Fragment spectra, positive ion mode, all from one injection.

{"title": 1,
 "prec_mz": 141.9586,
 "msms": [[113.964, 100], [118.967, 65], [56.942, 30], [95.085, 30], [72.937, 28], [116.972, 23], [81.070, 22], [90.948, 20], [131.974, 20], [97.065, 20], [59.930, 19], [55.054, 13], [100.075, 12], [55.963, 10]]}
Likely inorganic or metal-containing ion. Confidence 0.80. Retention 8.5 min. Collision energy 25.

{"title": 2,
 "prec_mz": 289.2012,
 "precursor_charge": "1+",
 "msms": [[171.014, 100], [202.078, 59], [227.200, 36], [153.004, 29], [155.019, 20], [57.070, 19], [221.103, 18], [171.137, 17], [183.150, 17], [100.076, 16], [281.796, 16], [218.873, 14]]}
By mass alone: 100.076 C5H10NO+, 57.070 C4H9+. No confident formula. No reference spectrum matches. Retention 8.6 min. Collision energy 25.

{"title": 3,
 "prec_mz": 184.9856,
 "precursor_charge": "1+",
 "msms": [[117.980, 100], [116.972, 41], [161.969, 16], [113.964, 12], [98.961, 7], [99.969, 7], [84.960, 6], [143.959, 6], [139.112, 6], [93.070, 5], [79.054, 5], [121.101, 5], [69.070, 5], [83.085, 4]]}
Likely inorganic or metal-containing ion. Confidence 0.80. Retention 8.7 min. Collision energy 25.

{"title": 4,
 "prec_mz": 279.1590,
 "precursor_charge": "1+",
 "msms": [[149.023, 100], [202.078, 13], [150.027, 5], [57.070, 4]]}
Likely formula C16H22O4 ([M+H]+, ion C16H23O4+). Confidence 0.86. Retention 8.7 min. Collision energy 25.
Peak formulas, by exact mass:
149.023 C8H5O3+
57.070 C4H9+
Candidates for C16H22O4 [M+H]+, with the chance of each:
Dibutyl phthalate, CCCCOC(=O)c1ccccc1C(=O)OCCCC 39%
Diisobutyl phthalate, CC(C)COC(=O)c1ccccc1C(=O)OCC(C)C 10%
none of these 51%

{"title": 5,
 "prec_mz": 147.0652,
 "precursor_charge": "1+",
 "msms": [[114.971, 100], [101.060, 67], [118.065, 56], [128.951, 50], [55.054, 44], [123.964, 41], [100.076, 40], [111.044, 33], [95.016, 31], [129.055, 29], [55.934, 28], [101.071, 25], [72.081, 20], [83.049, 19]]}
Composition C6H11O4+; not identified further. Some main peaks are unassigned, so the spectrum may be mixed. Retention 9.0 min. Collision energy 25.

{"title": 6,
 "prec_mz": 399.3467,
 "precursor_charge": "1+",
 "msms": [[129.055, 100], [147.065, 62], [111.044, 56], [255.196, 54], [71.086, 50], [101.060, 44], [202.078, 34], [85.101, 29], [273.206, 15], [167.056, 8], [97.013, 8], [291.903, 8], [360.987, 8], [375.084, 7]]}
Likely formula C24H46O4 ([M+H]+, ion C24H47O4+). Class: Fatty Acyls. Confidence 0.99. Retention 9.1 min. Collision energy 25.
Peak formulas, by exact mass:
273.206 C15H29O4+
255.196 C15H27O3+
147.065 C6H11O4+
129.055 C6H9O3+
111.044 C6H7O2+
101.060 C5H9O2+
85.101 C6H13+
71.086 C5H11+
Candidates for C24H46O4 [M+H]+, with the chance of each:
bis(7-methyloctyl) hexanedioate, CC(C)CCCCCCOC(=O)CCCCC(=O)OCCCCCCC(C)C 21%
bis(3,5,5-trimethylhexyl) hexanedioate, CC(CCOC(=O)CCCCC(=O)OCCC(C)CC(C)(C)C)CC(C)(C)C 5%
none of these 74%

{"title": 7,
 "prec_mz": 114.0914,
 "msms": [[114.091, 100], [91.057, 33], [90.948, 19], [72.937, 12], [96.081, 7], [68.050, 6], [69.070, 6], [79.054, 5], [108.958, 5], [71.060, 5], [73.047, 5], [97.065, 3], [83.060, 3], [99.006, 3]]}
Likely formula C6H11NO ([M+H]+, ion C6H12NO+). The spectrum may be mixed. Retention 9.2 min. Collision energy 25.

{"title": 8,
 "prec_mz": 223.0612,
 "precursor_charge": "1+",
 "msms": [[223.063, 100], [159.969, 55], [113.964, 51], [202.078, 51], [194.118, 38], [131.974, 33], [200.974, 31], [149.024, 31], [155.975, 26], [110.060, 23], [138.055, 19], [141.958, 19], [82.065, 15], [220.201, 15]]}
No confident formula. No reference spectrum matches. Retention 9.3 min. Collision energy 25.

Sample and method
Organism or sample type: Homo sapiens
Acquired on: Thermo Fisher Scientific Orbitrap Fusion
Material: breast milk
Clinical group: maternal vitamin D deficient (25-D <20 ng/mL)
Extract: methanol
Sample metadata: vitamin d status: Low; sample source: Maternal Breast Milk MS Ionization
Title: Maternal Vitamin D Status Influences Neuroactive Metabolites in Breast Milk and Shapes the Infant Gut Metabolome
